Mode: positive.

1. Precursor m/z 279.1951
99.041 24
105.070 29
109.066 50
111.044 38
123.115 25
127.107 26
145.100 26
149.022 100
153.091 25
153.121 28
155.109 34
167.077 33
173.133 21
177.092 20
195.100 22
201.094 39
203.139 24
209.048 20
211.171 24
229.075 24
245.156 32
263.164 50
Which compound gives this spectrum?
The ion is C17H27O3+. This scan alone may not settle the call. Retention time: 242 s.

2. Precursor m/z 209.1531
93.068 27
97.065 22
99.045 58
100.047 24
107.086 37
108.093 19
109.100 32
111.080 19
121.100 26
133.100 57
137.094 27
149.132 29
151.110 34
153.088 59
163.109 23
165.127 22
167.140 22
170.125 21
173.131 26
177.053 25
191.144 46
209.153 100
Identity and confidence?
The ion is C13H21O2+. Retention time: 229 s.

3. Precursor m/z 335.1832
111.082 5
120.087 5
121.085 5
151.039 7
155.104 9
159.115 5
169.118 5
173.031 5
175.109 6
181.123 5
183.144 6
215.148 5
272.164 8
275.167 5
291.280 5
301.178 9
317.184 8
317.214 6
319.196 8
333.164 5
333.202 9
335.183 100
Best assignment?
Tentative composition C17H28NaO5+. Retention time: 245 s.

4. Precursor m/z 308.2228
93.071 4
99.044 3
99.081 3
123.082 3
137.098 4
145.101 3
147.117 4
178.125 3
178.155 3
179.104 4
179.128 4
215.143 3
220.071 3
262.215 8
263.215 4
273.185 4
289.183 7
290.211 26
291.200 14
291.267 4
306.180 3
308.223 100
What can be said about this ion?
Ion C18H30NO3+, likely [M+H]+ of C18H29NO3; structure open. Retention time: 237 s.

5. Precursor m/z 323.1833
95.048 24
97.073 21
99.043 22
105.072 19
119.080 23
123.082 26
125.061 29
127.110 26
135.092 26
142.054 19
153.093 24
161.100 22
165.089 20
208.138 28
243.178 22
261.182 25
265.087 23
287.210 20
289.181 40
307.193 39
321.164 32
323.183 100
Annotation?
Tentative composition C18H27O5+. This scan alone may not settle the call. Much of the strong signal is not assigned to this ion. Retention time: 242 s.

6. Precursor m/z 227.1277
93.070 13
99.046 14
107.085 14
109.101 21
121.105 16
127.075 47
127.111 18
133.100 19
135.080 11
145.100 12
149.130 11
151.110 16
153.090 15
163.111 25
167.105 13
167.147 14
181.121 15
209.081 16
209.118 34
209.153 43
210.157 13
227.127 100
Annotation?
The ion is C12H19O4+. Retention time: 231 s.

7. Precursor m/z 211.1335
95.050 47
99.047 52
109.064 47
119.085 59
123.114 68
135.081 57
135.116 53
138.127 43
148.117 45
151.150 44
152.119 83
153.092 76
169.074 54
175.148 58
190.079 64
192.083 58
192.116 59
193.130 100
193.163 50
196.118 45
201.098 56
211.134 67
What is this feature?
Tentative composition C12H19O3+. Much of the strong signal is not assigned to this ion. Retention time: 241 s.

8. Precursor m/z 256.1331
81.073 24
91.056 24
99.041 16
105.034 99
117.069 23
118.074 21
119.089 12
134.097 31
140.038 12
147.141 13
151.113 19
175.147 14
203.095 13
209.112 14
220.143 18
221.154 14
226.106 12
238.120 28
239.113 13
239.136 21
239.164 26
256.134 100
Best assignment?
Ion C16H18NO2+, likely [M+H]+ of C16H17NO2; structure open. Much of the strong signal is not assigned to this ion. Retention time: 241 s.

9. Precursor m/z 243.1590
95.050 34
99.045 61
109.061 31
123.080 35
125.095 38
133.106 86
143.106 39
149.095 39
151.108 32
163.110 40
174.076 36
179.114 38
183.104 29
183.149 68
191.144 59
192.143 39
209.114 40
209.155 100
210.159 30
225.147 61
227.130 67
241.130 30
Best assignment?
Tentative composition C13H23O4+. This scan alone may not settle the call. Retention time: 239 s.

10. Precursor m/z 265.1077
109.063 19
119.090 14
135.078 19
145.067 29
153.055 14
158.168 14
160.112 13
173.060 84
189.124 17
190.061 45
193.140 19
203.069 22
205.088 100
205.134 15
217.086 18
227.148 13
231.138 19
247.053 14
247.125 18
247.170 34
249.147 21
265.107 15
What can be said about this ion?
The ion is C14H17O5+. Retention time: 236 s.

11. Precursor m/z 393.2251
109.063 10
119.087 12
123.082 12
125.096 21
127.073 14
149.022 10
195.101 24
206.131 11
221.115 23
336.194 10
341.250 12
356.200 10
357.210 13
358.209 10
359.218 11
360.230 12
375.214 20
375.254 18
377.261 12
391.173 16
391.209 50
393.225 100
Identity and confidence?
Neutral losses: H2O to 375.214. Retention time: 242 s.

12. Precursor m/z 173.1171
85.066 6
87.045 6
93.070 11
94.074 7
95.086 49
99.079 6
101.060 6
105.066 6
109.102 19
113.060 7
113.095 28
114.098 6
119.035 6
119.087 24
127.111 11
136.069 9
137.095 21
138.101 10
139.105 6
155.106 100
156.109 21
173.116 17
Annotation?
Ion C9H17O3+, likely [M+H]+ of C9H16O3; structure open. Retention time: 227 s.
Peak formulas, by exact mass: 87.045 = C4H7O2+ (loss of C5H10O) | 93.070 = C7H9+ (loss of C2H8O3) | 95.086 = C7H11+ (loss of C2H6O3) | 101.060 = C5H9O2+ (loss of C4H8O) | 113.060 = C6H9O2+ (loss of C3H8O) | 113.095 = C7H13O+ (loss of C2H4O2) | 127.111 = C8H15O+ (loss of CH2O2) | 137.095 = C9H13O+ (loss of 2 H2O) | 155.106 = C9H15O2+ (loss of H2O) | 173.116 = C9H17O3+ precursor

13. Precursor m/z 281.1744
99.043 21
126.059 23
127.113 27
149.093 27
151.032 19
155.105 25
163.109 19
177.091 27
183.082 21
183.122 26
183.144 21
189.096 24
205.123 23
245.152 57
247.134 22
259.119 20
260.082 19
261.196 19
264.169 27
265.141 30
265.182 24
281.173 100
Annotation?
The ion is C16H25O4+. This scan alone may not settle the call. Much of the strong signal is not assigned to this ion. Retention time: 243 s.

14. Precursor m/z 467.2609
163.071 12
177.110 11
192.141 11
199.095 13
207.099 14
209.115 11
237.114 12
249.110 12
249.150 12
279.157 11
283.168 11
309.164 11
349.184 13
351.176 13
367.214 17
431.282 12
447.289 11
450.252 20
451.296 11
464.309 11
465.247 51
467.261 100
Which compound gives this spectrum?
Neutral losses: HCl to 431.282. Retention time: 240 s.

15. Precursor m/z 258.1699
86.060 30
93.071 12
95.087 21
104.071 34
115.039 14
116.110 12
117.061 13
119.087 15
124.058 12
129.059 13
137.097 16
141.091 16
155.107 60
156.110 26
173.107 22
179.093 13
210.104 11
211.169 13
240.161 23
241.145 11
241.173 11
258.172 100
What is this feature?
Ion C13H24NO4+, likely [M+H]+ of C13H23NO4; structure open. Retention time: 226 s.

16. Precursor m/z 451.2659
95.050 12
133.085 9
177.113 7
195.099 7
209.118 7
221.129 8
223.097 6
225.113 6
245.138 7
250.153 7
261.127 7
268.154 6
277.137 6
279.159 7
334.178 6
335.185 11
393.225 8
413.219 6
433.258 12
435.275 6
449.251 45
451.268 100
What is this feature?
By mass alone: 95.050 C6H7O+. Retention time: 238 s.

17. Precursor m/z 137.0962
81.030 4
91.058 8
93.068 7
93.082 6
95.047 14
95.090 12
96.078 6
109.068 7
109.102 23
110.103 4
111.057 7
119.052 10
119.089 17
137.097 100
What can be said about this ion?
The ion is C9H13O+. Retention time: 232 s.

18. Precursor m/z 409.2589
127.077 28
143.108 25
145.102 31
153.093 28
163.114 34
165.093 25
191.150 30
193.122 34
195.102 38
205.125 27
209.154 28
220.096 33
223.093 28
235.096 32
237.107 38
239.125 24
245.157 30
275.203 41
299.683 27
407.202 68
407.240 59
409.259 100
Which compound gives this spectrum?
Tentative composition C23H37O6+. Retention time: 241 s.

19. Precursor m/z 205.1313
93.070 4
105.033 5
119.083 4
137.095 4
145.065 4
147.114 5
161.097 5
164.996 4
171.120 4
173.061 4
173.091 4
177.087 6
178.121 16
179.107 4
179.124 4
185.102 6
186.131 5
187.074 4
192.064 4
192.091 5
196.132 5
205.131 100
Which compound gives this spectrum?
Tentative composition C10H18N2NaO+. This scan alone may not settle the call. Retention time: 233 s.

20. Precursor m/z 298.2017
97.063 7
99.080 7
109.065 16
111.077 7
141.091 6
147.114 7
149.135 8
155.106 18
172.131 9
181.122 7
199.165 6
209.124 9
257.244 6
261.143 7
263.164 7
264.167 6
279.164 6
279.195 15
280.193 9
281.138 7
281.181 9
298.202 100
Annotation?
Ion C16H28NO4+, likely [M+H]+ of C16H27NO4; structure open. Retention time: 241 s.

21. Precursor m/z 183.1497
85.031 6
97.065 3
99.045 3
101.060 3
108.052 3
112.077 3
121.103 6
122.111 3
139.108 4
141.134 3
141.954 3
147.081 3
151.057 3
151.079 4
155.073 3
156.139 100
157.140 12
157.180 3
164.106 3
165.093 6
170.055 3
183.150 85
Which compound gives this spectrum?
Ion C10H19N2O+, likely [M+H]+ of C10H18N2O; structure open. This scan alone may not settle the call. Retention time: 232 s.
Peak formulas, by exact mass: 156.139 = C9H18NO+ (loss of HCN) | 183.150 = C10H19N2O+ precursor

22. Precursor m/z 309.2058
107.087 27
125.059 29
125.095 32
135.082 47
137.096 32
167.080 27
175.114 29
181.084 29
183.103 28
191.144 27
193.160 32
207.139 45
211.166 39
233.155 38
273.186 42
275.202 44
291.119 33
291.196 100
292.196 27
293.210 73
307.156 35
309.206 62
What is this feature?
The ion is C18H29O4+. Retention time: 233 s.

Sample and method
Listed for the study as a whole: Homo sapiens, environmental samples
Acquired on: maXis
Study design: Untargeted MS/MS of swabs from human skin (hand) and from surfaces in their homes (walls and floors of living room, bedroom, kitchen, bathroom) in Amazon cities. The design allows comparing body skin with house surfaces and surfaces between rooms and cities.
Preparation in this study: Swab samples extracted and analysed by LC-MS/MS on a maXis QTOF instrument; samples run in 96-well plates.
Material: house wall surface
Title: Amazon skin and environmental samples
